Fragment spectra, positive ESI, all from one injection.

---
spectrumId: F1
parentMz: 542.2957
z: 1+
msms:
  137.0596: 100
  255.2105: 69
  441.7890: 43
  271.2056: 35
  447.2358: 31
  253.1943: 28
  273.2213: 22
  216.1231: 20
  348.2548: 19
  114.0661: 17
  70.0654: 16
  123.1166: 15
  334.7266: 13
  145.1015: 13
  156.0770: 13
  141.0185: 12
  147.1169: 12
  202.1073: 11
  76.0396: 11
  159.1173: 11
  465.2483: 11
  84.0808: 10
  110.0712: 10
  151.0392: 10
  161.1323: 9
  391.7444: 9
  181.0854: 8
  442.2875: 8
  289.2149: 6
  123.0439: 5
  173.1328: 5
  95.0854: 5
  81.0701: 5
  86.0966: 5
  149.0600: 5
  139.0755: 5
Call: Main product ions: 447.2358 C25H35O7+, 271.2056 C19H27O+, 255.2105 C19H27+, 137.0596 C8H9O2+. Ion formula probably C27H44NO10+. It comes off at 3.0 min.

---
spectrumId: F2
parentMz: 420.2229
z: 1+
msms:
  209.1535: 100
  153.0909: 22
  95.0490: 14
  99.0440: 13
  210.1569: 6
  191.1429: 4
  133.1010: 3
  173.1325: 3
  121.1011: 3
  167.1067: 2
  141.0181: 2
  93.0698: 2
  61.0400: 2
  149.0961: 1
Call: Likely formula C19H30O9 ([M+NH4]+, ion C19H34NO9+). A better scan would help confirm this. It comes off at 3.0 min.

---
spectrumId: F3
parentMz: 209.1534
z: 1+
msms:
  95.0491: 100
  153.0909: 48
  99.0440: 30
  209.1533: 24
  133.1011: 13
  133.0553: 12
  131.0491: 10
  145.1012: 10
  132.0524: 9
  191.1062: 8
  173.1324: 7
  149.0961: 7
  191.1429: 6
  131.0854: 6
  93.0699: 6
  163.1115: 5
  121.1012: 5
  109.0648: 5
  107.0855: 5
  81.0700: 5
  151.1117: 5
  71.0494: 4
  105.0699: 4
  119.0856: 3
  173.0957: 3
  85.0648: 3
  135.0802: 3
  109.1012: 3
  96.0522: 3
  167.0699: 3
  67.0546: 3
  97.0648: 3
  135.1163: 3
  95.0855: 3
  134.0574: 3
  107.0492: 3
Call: Mass differences fit C4H8 to 153.0909. Assigned ions: 153.0909 C9H13O2+, 99.0440 C5H7O2+, 95.0491 C6H7O+. Likely formula C13H20O2 ([M+H]+, ion C13H21O2+). It comes off at 3.0 min.

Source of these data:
Organism: Homo sapiens
Instrument: Q Exactive
Preparation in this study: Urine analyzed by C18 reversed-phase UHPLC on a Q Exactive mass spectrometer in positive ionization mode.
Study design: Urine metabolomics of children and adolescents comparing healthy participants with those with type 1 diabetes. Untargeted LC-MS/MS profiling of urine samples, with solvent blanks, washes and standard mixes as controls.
Clinical group: type 1 diabetes
Material: urine
Method: C18 RP-UHPLC positive mode, Q Exactive
Study: SEED Grants - - Urine
